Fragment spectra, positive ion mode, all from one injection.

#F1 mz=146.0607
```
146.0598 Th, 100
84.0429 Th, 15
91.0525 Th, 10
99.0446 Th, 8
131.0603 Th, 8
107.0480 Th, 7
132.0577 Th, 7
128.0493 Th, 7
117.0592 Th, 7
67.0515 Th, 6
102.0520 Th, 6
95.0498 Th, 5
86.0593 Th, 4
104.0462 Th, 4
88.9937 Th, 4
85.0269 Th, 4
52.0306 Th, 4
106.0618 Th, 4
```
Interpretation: Best ion formula, uncertain: C9H8NO+. tR 1.7 min.

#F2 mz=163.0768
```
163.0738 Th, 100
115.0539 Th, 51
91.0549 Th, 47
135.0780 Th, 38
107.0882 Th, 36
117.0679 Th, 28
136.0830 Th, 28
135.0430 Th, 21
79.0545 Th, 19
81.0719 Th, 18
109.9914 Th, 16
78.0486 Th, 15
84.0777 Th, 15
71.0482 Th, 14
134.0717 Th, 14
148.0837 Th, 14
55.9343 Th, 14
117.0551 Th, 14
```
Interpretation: Ion C10H11O2+, likely [M+H]+ of C10H10O2; structure open. Some main peaks are unassigned, so the spectrum may be mixed. tR 2.2 min.

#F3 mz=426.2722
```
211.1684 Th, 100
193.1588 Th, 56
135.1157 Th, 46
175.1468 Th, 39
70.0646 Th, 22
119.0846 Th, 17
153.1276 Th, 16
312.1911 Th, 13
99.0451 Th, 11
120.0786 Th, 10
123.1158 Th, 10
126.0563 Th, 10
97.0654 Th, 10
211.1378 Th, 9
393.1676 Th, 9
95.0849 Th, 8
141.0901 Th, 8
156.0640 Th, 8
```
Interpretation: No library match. Formula: undetermined. Low-mass fragments fit 153.1276 C10H17O+, 119.0846 C9H11+, 97.0654 C6H9O+, 95.0849 C7H11+, 70.0646 C4H8N+. tR 1.5 min.

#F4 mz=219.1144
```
120.0809 Th, 100 "C8H10N+ (loss of C4H5NO2)"
103.0555 Th, 24
174.0883 Th, 22
128.0586 Th, 20
105.0410 Th, 14
146.0984 Th, 14
113.0325 Th, 12
153.0156 Th, 10
65.0369 Th, 10
132.0454 Th, 8
162.0916 Th, 7 "C10H12NO+ (loss of C2H3NO)"
159.0698 Th, 7
171.0685 Th, 7
132.0313 Th, 7
198.9442 Th, 7
201.1635 Th, 7
106.0485 Th, 7
160.0759 Th, 7 "C10H10NO+ (loss of C2H5NO)"
```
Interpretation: Ion C12H15N2O2+, likely [M+H]+ of C12H14N2O2; structure open. (p = 0.83). tR 1.9 min.

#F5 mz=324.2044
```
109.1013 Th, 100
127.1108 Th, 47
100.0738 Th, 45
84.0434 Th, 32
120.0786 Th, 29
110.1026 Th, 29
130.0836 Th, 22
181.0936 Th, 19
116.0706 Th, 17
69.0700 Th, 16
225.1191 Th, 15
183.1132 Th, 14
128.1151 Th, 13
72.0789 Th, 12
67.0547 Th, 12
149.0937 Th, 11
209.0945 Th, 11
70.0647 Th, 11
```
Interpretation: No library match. Formula: undetermined. Low-mass fragments fit 116.0706 C5H10NO2+, 109.1013 C8H13+, 70.0647 C4H8N+, 69.0700 C5H9+, 67.0547 C5H7+. tR 1.4 min.

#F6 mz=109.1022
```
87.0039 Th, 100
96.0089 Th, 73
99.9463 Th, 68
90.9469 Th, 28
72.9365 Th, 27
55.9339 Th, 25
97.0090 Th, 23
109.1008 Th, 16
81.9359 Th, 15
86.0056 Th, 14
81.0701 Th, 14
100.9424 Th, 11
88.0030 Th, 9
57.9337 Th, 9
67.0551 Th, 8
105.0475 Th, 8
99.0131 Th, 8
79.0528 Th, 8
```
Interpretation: Best ion formula, uncertain: C8H13+. This spectrum alone may not be enough to confirm it. Some main peaks are unassigned, so the spectrum may be mixed. tR 2.1 min.

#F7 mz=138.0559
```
120.0441 Th, 100 "C7H6NO+ (loss of H2O)"
92.0485 Th, 31 "C6H6N+ (loss of CH2O2)"
121.0474 Th, 27
138.0551 Th, 20 "precursor"
65.0368 Th, 12
96.0441 Th, 9 "C5H6NO+ (loss of C2H2O)"
66.0426 Th, 7
63.9975 Th, 6
98.9845 Th, 6
51.0227 Th, 5 "C4H3+ (loss of C3H5NO2)"
122.9123 Th, 4
54.9475 Th, 4
91.0531 Th, 4
109.0287 Th, 4
122.0276 Th, 4
55.9342 Th, 4
106.0376 Th, 4
50.0155 Th, 3
```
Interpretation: Best ion formula, uncertain: C7H8NO2+. This ion alone may not settle the call. (p = 0.87). tR 2.1 min.

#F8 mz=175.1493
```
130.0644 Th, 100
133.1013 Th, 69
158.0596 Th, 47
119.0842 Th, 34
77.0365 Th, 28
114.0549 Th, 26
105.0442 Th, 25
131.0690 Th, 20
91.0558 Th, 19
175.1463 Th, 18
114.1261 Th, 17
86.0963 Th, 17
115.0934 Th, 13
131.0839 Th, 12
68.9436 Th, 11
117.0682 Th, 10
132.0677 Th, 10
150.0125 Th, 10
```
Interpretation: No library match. Formula: undetermined. Losses from the precursor: C3H6 to 133.1013, C4H8 to 119.0842. Low-mass fragments fit 133.1013 C10H13+. tR 2.0 min.

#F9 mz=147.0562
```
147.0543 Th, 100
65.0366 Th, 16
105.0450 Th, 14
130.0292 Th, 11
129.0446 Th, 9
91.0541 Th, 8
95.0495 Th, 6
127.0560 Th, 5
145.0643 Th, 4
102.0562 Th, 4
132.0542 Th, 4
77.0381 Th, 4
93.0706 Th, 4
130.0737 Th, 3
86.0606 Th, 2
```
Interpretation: Ion C8H7N2O+, likely [M+H]+ of C8H6N2O; structure open. tR 1.8 min.

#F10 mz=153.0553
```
107.0481 Th, 100 "C7H7O+ (loss of CH2O2)"
105.0429 Th, 37
77.0385 Th, 23 "C6H5+ (loss of C2H4O3)"
108.0519 Th, 17
63.0257 Th, 10
95.0467 Th, 10
92.0501 Th, 8
122.0658 Th, 8
81.0692 Th, 8 "C6H9+ (loss of C2O3)"
138.0774 Th, 8
90.9459 Th, 7
116.0746 Th, 7
121.0743 Th, 7
83.9296 Th, 7
131.9694 Th, 7
117.0508 Th, 6
125.0224 Th, 6 "C6H5O3+ (loss of C2H4)"
93.0676 Th, 6
```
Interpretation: Ion C8H9O3+, likely [M+H]+ of C8H8O3; structure open. (p = 0.87). tR 1.9 min.

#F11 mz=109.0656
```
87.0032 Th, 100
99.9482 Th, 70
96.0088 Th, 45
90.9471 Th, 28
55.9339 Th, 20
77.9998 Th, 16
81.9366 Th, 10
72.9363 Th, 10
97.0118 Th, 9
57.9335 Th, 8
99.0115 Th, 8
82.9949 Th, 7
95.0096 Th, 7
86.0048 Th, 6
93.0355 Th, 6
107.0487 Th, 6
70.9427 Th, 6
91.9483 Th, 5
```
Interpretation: Best ion formula, uncertain: C7H9O+. Some main peaks are unassigned, so the spectrum may be mixed. tR 1.4 min.

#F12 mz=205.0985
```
120.0799 Th, 100 "C8H10N+ (loss of C3H3NO2)"
105.0452 Th, 35 "C6H5N2+"
103.0546 Th, 30 "C8H7+"
121.0821 Th, 23
132.0809 Th, 18 "C9H10N+ (loss of C2H3NO2)"
130.0640 Th, 15 "C9H8N+ (loss of C2H5NO2)"
92.0573 Th, 14
119.0731 Th, 14 "C8H9N+•"
114.0403 Th, 13
205.0968 Th, 12 "precursor"
91.0530 Th, 10 "C7H7+"
121.0986 Th, 10
123.0815 Th, 10
85.0276 Th, 9 "C4H5O2+"
129.0496 Th, 9
79.0546 Th, 9 "C6H7+"
70.0659 Th, 9 "C4H8N+"
127.0730 Th, 8
```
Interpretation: Ion C11H13N2O2+, likely [M+H]+ of C11H12N2O2; structure open. (p = 0.82). tR 1.5 min.

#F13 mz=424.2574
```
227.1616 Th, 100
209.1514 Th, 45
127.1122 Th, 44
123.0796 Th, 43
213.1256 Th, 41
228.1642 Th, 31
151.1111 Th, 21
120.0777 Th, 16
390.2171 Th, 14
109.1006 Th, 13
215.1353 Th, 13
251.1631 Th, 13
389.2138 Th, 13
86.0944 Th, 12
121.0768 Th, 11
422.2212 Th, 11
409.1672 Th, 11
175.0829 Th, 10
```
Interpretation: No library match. Formula: undetermined. Losses from the precursor: H2O + NH3 to 389.2138. Low-mass fragments fit 127.1122 C8H15O+, 109.1006 C8H13+. tR 2.0 min.

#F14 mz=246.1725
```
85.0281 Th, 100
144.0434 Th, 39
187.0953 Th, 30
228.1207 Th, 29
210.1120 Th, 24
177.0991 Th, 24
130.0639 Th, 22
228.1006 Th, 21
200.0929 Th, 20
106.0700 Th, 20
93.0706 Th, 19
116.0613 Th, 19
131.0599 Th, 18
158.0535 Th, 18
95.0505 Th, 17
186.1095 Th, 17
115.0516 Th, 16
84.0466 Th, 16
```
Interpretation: Best ion formula, uncertain: C12H24NO4+. Some main peaks are unassigned, so the spectrum may be mixed. tR 1.6 min.

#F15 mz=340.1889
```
116.0707 Th, 100 "C5H10NO2+"
163.0756 Th, 39 "C10H11O2+"
294.1431 Th, 36 "C14H20N3O4+ (loss of C2H6O)"
105.0325 Th, 25 "C7H5O+"
197.1280 Th, 22 "C10H17N2O2+"
70.0660 Th, 21 "C4H8N+"
117.0730 Th, 18
198.1320 Th, 17
308.0753 Th, 16
323.0734 Th, 16
86.0966 Th, 14 "C5H12N+"
84.0441 Th, 13 "C4H6NO+"
109.1030 Th, 13
121.0933 Th, 12
303.1197 Th, 12
129.0680 Th, 11
239.1105 Th, 11
244.0596 Th, 11
```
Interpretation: Best ion formula, uncertain: C16H26N3O5+. (p = 0.62). tR 2.1 min.
Candidates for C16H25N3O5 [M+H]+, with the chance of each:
CCC(C)C(NC(=O)C1CCC(=O)N1)C(=O)N1CCCC1C(=O)O (0.19)
CC(C)CC(NC(=O)C1CCC(=O)N1)C(=O)N1CCCC1C(=O)O (0.16)
CCCCC(NC(=O)C1CCC(=O)N1)C(=O)N1CCCC1C(=O)O (0.03)
none of these (0.62)

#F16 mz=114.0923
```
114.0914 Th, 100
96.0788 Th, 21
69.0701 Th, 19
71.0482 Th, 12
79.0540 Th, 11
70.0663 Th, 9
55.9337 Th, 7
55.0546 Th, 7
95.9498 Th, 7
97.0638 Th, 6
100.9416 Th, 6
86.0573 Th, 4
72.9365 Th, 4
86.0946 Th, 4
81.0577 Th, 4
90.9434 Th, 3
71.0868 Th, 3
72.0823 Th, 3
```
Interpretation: Ion formula C6H12NO+; adduct and structure open. A better scan would help confirm this. tR 1.9 min.

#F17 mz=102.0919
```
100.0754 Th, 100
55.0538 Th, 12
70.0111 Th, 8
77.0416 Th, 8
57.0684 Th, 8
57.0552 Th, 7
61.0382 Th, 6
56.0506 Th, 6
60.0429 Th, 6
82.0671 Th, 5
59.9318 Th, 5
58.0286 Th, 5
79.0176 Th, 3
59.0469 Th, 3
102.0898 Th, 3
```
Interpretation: Ion formula C5H12NO+; adduct and structure open. tR 1.5 min.

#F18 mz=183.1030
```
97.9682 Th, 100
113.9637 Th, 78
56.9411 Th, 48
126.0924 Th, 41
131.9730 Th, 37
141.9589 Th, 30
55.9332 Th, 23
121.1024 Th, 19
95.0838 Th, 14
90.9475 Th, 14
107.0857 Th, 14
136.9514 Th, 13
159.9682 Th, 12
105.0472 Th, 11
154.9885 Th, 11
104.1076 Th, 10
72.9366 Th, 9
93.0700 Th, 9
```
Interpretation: Best ion formula, uncertain: C10H15O3+. Some main peaks are unassigned, so the spectrum may be mixed. tR 1.5 min.

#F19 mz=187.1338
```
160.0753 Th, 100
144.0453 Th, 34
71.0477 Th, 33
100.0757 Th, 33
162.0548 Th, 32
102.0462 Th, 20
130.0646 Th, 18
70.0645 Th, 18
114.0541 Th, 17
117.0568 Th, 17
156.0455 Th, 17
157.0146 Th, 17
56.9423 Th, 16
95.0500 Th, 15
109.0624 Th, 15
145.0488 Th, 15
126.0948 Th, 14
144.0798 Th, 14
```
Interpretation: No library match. Formula: undetermined. Low-mass fragments fit 144.0798 C10H10N+, 130.0646 C9H8N+. tR 1.4 min.

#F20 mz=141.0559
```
126.0306 Th, 100 "C6H6O3+•"
141.0538 Th, 88 "precursor"
71.0120 Th, 39 "C3H3O2+ (loss of C4H6O)"
97.9691 Th, 15
56.9420 Th, 15
90.9450 Th, 13
127.0326 Th, 11
55.9337 Th, 9
105.0425 Th, 8
72.9356 Th, 8
118.9422 Th, 8
98.0348 Th, 7
131.9752 Th, 7
114.9719 Th, 7
67.0537 Th, 6 "C5H7+ (loss of C2H2O3)"
122.0239 Th, 6
124.0752 Th, 6
125.0613 Th, 6
```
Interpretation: Tentatively Ethyl maltol, CCc1occc(=O)c1O (C7H8O3, [M+H]+). (p = 0.57). tR 1.7 min.
Candidates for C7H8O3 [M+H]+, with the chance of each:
Ethyl maltol, CCc1occc(=O)c1O (0.57)
COc1occc(=O)c1C (in silico) (0.03)
none of these (0.40)

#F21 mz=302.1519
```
132.0804 Th, 100 "C9H10N+"
159.0917 Th, 81 "C10H11N2+"
70.0649 Th, 60 "C4H8N+"
130.0643 Th, 39 "C9H8N+"
116.0706 Th, 38 "C5H10NO2+"
86.0952 Th, 36 "C5H12N+"
117.0577 Th, 34 "C8H7N+•"
86.0586 Th, 32
286.1283 Th, 31
144.1005 Th, 31 "C7H14NO2+"
168.0800 Th, 26 "C12H10N+"
98.0967 Th, 25 "C6H12N+"
191.1070 Th, 21 "C12H15O2+"
84.0803 Th, 21 "C5H10N+"
182.0865 Th, 19
144.0784 Th, 19
285.1237 Th, 18 "C16H17N2O3+ (loss of NH3)"
119.0826 Th, 15
```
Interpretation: [M+H]+ of C16H19N3O3; a weak lead is trp-pro, NC(Cc1c[nH]c2ccccc12)C(=O)N1CCCC1C(=O)O or something close to it. (p = 0.58). tR 1.8 min.
Candidates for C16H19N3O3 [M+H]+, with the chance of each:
trp-pro, NC(Cc1c[nH]c2ccccc12)C(=O)N1CCCC1C(=O)O (0.43)
prolyltryptophan, O=C(O)C(Cc1c[nH]c2ccccc12)NC(=O)C1CCCN1 (0.06)
NC(Cc1cc2ccccc2[nH]1)C(=O)N1CCCC1C(=O)O (0.05)
none of these (0.46)

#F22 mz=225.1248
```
179.1170 Th, 100 "C10H15N2O+ (loss of CH2O2)"
225.1218 Th, 95 "precursor"
70.0652 Th, 66 "C4H8N+"
100.0752 Th, 35 "C5H10NO+"
180.1186 Th, 17
136.0741 Th, 14
116.0700 Th, 14 "C5H10NO2+"
55.0531 Th, 12 "C4H7+"
141.1008 Th, 11 "C7H13N2O+ (loss of C4H4O2)"
91.0544 Th, 11 "C7H7+"
67.0541 Th, 9 "C5H7+"
98.0587 Th, 9 "C5H8NO+"
113.0589 Th, 9 "C6H9O2+"
151.1181 Th, 8
209.0937 Th, 8
118.0643 Th, 8 "C8H8N+"
117.9811 Th, 8
105.0691 Th, 8 "C8H9+"
```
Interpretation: Ion C11H17N2O3+, likely [M+H]+ of C11H16N2O3; structure open. (p = 0.82). tR 1.3 min.

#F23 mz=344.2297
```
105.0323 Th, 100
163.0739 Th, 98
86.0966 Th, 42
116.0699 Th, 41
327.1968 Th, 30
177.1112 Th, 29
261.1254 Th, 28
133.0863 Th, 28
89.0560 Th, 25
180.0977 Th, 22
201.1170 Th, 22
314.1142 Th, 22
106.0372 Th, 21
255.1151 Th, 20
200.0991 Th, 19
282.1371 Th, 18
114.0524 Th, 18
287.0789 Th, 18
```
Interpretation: Best ion formula, uncertain: C14H34NO8+. This spectrum alone may not be enough to confirm it. tR 1.4 min.

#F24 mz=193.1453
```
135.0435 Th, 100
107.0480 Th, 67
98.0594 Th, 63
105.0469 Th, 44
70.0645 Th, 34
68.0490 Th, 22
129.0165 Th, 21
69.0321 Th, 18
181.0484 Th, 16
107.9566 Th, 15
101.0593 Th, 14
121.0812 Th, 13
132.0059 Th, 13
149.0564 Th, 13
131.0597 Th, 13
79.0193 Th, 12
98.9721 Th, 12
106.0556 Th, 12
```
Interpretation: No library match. Formula: undetermined. Low-mass fragments fit 70.0645 C4H8N+, 68.0490 C4H6N+. tR 1.6 min.

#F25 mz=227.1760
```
227.1749 Th, 100 "precursor"
114.0908 Th, 69 "C6H12NO+"
96.0794 Th, 38 "C6H10N+"
209.1640 Th, 26 "C12H21N2O+ (loss of H2O)"
107.0886 Th, 15
180.1013 Th, 14
117.9794 Th, 13
86.0957 Th, 13 "C5H12N+"
91.0536 Th, 12 "C7H7+"
101.0576 Th, 12
120.0451 Th, 11 "C7H6NO+"
181.9490 Th, 11
95.0491 Th, 10 "C6H7O+"
69.0702 Th, 10 "C5H9+"
79.0535 Th, 10 "C6H7+"
165.0889 Th, 10
149.0946 Th, 9
150.0543 Th, 9
```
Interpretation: Best ion formula, uncertain: C12H23N2O2+. A better scan would help confirm this. (p = 0.72). tR 1.8 min.

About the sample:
Source: Stachybotrys
MS platform: Xevo G2 Q-Tof
Project: Stachybotrys at
Keywords: spirolactans
